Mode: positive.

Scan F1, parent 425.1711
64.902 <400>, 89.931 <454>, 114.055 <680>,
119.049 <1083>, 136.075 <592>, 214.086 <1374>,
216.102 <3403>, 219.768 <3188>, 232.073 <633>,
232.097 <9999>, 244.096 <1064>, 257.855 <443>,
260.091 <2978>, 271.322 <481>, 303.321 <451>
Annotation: Likely formula C23H24N2O6 ([M+H]+, ion C23H25N2O6+). Retention 3.8 min.
Fragment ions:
  114.055 C5H8NO2+
  119.049 C8H7O+
  136.075 C8H10NO+
  214.086 C13H12NO2+
  216.102 C13H14NO2+
  232.097 C13H14NO3+
  260.091 C14H14NO4+

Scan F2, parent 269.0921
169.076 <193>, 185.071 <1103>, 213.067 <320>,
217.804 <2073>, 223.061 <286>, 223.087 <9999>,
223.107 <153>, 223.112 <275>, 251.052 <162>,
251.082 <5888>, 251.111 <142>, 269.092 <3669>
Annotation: Tentatively 4-oxo-4-(9H-pyrido[3,4-b]indol-1-yl)butanoic acid, O=C(O)CCC(=O)c1nccc2c1[nH]c1ccccc12 (C15H12N2O3, [M+H]+). Retention 3.9 min.
Fragment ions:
  185.071 C11H9N2O+ loss of C4H4O2
  223.087 C14H11N2O+ loss of CH2O2
  251.082 C15H11N2O2+ loss of H2O
  269.092 precursor
Possible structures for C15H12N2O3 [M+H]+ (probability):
  4-oxo-4-(9H-pyrido[3,4-b]indol-1-yl)butanoic acid, O=C(O)CCC(=O)c1nccc2c1[nH]c1ccccc12 (0.53)
  other (0.47)

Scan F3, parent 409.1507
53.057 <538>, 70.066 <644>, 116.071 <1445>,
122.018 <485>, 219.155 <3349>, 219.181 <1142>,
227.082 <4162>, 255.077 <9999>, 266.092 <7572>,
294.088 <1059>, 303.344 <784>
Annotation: Low-mass fragments fit 116.071 C5H10NO2+. Tentative formulas, best first: C21H21N4O5+ (score 0.28, explains 63%). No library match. Retention 4.0 min.

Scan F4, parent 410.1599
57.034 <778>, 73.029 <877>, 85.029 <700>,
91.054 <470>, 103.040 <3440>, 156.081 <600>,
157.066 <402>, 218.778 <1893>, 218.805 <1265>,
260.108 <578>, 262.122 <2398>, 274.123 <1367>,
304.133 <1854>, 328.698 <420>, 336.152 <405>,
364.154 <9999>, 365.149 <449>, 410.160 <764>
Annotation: Ion formula probably C23H24NO6+. Retention 3.6 min.
Fragment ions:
  57.034 C3H5O+
  73.029 C3H5O2+
  85.029 C4H5O2+
  91.054 C7H7+
  103.040 C4H7O3+
  156.081 C11H10N+
  157.066 C11H9O+
  260.108 C18H14NO+
  262.122 C18H16NO+
  274.123 C19H16NO+
  304.133 C20H18NO2+
  364.154 C22H22NO4+ loss of CH2O2
  410.160 precursor

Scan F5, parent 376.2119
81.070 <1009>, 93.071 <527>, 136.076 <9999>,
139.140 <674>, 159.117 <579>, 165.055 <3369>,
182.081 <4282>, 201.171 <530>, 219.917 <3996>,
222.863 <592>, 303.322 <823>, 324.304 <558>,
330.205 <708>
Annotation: Likely formula C21H29NO5 ([M+H]+, ion C21H30NO5+). Likely class: Carboxylic acids and derivatives. Retention 4.0 min.
Fragment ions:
  81.070 C6H9+
  93.071 C7H9+
  136.076 C8H10NO+
  159.117 C12H15+
  165.055 C9H9O3+
  182.081 C9H12NO3+

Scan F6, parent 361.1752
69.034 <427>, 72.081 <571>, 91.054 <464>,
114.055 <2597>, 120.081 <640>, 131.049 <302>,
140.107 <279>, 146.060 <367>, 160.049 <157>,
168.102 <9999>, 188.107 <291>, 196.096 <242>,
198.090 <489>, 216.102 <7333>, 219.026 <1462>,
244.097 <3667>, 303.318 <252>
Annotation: Low-mass fragments fit 120.081 C8H10N+, 114.055 C5H8NO2+, 72.081 C4H10N+. Tentative formulas, best first: C19H25N2O5+ (score 0.33, explains 78%). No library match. Retention 4.0 min.

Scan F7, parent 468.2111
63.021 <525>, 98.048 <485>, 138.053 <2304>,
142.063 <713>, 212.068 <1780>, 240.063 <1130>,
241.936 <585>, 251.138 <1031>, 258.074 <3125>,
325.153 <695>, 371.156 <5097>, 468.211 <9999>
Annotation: Likely formula C23H31N3O6 ([M+Na]+, ion C23H31N3NaO6+). Another ion of the same compound would help confirm this. Retention 4.0 min.
Fragment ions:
  138.053 C5H9NNaO2+
  142.063 C8H9NNa+
  212.068 C11H11NNaO2+
  240.063 C12H11NNaO3+
  251.138 C11H20N2NaO3+
  258.074 C12H13NNaO4+
  325.153 C17H22N2NaO3+
  468.211 precursor

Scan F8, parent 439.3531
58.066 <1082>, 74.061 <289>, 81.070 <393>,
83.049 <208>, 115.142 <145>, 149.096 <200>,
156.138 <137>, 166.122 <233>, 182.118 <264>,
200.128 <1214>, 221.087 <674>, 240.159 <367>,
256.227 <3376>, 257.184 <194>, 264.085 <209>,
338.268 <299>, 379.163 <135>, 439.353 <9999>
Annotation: Tentatively CC1(C)CC2(CC(C)(C)N1)OC1(CCCCCCCCCCC1)N(CC(O)CO)C2=O (C25H46N2O4, [M+H]+). Likely class: Azaspirodecane derivatives. Retention 3.8 min.
Fragment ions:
  58.066 C3H8N+
  74.061 C3H8NO+
  81.070 C6H9+
  83.049 C5H7O+
  149.096 C10H13O+
  156.138 C9H18NO+
  166.122 C10H16NO+
  182.118 C10H16NO2+
  200.128 C10H18NO3+
  240.159 C13H22NO3+
  256.227 C15H30NO2+
  439.353 precursor
Possible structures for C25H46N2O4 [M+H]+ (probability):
  CC1(C)CC2(CC(C)(C)N1)OC1(CCCCCCCCCCC1)N(CC(O)CO)C2=O (0.61)
  other (0.39)

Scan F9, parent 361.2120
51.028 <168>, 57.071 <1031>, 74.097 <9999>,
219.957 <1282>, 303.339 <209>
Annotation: Ion formula probably C20H29N2O4+. Retention 3.8 min.
Fragment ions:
  57.071 C4H9+
  74.097 C4H12N+

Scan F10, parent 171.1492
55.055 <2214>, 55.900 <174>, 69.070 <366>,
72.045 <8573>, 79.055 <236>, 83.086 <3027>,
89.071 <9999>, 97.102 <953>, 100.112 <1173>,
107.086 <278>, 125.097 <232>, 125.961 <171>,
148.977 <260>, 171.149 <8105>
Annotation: Likely formula C9H18N2O ([M+H]+, ion C9H19N2O+). Retention 4.1 min.
Fragment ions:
  55.055 C4H7+
  72.045 C3H6NO+ loss of C6H13N
  83.086 C6H11+ loss of C3H8N2O
  89.071 C3H9N2O+ loss of C6H10
  97.102 C7H13+ loss of C2H6N2O
  100.112 C6H14N+ loss of C3H5NO
  171.149 precursor
Possible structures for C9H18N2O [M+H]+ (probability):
  3-Cyclohexyl-1,1-dimethylurea, CN(C)C(=O)NC1CCCCC1 (0.28)
  other (0.72)

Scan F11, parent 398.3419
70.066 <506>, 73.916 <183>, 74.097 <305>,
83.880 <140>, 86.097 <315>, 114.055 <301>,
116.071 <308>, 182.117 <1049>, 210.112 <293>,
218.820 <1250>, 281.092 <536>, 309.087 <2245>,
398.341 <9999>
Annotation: Low-mass fragments fit 116.071 C5H10NO2+, 114.055 C5H8NO2+, 86.097 C5H12N+, 74.097 C4H12N+, 70.066 C4H8N+. Possible markers: 70.066 (proline immonium). No confident formula. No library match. Retention 3.9 min.

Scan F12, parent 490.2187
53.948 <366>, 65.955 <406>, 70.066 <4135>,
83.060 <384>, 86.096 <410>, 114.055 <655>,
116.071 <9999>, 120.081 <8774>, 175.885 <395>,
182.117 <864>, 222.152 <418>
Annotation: Ion formula probably C24H32N3O8+. Another ion of the same compound would help confirm this. Retention 4.0 min.
Fragment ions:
  70.066 C4H8N+
  86.096 C5H12N+
  114.055 C5H8NO2+
  116.071 C5H10NO2+
  120.081 C8H10N+
  182.117 C10H16NO2+

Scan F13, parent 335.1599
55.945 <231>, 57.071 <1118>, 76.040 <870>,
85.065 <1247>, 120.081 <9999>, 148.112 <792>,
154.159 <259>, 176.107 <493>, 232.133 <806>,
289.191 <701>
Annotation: Likely formula C17H22N2O5 ([M+H]+, ion C17H23N2O5+). Retention 4.1 min.
Fragment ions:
  57.071 C4H9+
  76.040 C2H6NO2+
  85.065 C5H9O+
  120.081 C8H10N+
  148.112 C10H14N+
  176.107 C11H14NO+
  232.133 C14H18NO2+

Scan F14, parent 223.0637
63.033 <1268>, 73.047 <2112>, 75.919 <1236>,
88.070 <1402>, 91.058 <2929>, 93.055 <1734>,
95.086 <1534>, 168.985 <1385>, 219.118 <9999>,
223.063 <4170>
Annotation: Reads as siloxane background ion. This scan alone may not settle the call. Retention 3.8 min.

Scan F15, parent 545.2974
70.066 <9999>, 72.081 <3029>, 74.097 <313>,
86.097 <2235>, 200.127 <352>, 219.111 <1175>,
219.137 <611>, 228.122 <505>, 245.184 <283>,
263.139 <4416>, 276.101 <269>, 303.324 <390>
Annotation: Likely formula C28H40N4O7 ([M+H]+, ion C28H41N4O7+). Retention 3.9 min.
Fragment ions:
  70.066 C4H8N+
  72.081 C4H10N+
  86.097 C5H12N+
  219.137 C14H19O2+
  263.139 C14H19N2O3+

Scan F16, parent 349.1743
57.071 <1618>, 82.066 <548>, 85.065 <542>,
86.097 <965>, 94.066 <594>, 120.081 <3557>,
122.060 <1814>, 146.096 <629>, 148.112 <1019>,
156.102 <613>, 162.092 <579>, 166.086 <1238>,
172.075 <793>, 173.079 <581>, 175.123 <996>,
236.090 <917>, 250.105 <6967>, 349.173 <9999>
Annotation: Likely formula C16H26N2O5 ([M+Na]+, ion C16H26N2NaO5+). Another ion of the same compound would help confirm this. Retention 3.8 min.
Fragment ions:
  57.071 C4H9+
  82.066 C5H8N+
  85.065 C5H9O+
  86.097 C5H12N+
  94.066 C6H8N+
  120.081 C8H10N+
  122.060 C7H8NO+
  146.096 C10H12N+
  148.112 C10H14N+
  156.102 C8H14NO2+
  162.092 C10H12NO+
  166.086 C9H12NO2+
  172.075 C11H10NO+
  173.079 C6H14NaO4+
  175.123 C11H15N2+
  236.090 C10H15NNaO4+
  250.105 C11H17NNaO4+ loss of C5H9NO
  349.173 precursor

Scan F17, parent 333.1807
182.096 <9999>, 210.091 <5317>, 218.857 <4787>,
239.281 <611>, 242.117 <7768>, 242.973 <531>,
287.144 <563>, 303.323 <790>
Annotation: Ion formula probably C18H25N2O4+. Retention 3.8 min.
Fragment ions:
  182.096 C13H12N+
  242.117 C15H16NO2+ loss of C3H9NO2

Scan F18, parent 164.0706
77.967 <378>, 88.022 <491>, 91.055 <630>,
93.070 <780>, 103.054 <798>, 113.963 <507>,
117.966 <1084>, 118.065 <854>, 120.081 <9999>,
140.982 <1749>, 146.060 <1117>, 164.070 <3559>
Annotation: Likely formula C9H9NO2 ([M+H]+, ion C9H10NO2+). Retention 4.2 min.
Fragment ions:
  91.055 C7H7+ loss of C2H3NO2
  93.070 C7H9+ loss of C2HNO2
  103.054 C8H7+ loss of CH3NO2
  118.065 C8H8N+ loss of CH2O2
  120.081 C8H10N+ loss of CO2
  146.060 C9H8NO+ loss of H2O
  164.070 precursor

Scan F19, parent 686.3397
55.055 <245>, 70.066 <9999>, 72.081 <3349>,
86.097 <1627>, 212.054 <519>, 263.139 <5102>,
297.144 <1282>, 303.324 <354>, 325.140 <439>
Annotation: Ion formula probably C34H48N5O10+. Retention 4.0 min.
Fragment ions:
  70.066 C4H8N+
  72.081 C4H10N+
  86.097 C5H12N+
  263.139 C14H19N2O3+
  325.140 C15H21N2O6+

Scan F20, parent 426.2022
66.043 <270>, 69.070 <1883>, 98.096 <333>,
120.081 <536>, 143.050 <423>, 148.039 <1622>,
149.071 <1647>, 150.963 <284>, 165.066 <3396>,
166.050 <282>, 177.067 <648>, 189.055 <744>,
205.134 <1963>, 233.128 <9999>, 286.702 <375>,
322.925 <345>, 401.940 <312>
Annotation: Likely formula C23H27N3O5 ([M+H]+, ion C23H28N3O5+). Retention 3.8 min.
Fragment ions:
  69.070 C5H9+
  120.081 C8H10N+
  143.050 C10H7O+
  148.039 C8H6NO2+
  149.071 C8H9N2O+
  165.066 C8H9N2O2+
  177.067 C9H9N2O2+
  189.055 C11H9O3+
  205.134 C12H17N2O+
  233.128 C13H17N2O2+

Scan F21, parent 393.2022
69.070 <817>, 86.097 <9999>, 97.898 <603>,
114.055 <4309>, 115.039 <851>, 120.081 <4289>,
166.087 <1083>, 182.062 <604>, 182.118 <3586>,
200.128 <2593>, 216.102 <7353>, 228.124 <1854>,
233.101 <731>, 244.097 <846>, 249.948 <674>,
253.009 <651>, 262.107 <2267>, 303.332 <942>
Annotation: Ion formula probably C20H29N2O6+. Retention 3.6 min.
Fragment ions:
  69.070 C5H9+
  86.097 C5H12N+
  114.055 C5H8NO2+
  115.039 C5H7O3+
  120.081 C8H10N+
  166.087 C9H12NO2+
  182.118 C10H16NO2+
  200.128 C10H18NO3+
  216.102 C13H14NO2+
  228.124 C11H18NO4+
  244.097 C14H14NO3+
  262.107 C14H16NO4+

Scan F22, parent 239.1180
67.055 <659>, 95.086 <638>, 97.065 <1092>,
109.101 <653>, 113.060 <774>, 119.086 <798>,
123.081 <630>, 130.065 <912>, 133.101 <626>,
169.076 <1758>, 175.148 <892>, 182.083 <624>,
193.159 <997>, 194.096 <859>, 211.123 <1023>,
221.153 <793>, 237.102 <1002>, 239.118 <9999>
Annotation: Likely formula C15H14N2O ([M+H]+, ion C15H15N2O+). Retention 3.7 min.
Fragment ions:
  67.055 C5H7+
  95.086 C7H11+
  97.065 C6H9O+
  119.086 C9H11+
  123.081 C8H11O+
  130.065 C9H8N+
  169.076 C11H9N2+ loss of C4H6O
  182.083 C12H10N2+•
  194.096 C14H12N+ loss of CH3NO
  211.123 C14H15N2+ loss of CO
  239.118 precursor

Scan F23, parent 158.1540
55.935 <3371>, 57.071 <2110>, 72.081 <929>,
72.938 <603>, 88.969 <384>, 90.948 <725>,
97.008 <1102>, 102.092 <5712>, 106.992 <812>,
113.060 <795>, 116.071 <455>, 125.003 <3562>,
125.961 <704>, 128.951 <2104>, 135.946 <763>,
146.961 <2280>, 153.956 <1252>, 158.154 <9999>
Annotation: Likely formula C9H19NO ([M+H]+, ion C9H20NO+). Retention 4.1 min.

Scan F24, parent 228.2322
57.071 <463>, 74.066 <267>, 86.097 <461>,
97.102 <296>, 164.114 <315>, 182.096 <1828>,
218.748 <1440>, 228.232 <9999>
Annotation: Ion formula probably C14H30NO+. This scan alone may not settle the call. Retention 3.8 min.

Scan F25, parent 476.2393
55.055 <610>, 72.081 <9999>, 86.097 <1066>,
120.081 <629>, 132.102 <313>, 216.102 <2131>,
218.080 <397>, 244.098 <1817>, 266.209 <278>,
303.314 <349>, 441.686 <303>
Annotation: Low-mass fragments fit 120.081 C8H10N+, 86.097 C5H12N+. No confident formula. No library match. Retention 3.9 min.

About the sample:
The study covers: Botrytis cinerea, Bacillus subtilis
Instrument: Q Exactive HF
Method: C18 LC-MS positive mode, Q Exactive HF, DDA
Title: Botrytis-Bacillus - Interaction
Keywords: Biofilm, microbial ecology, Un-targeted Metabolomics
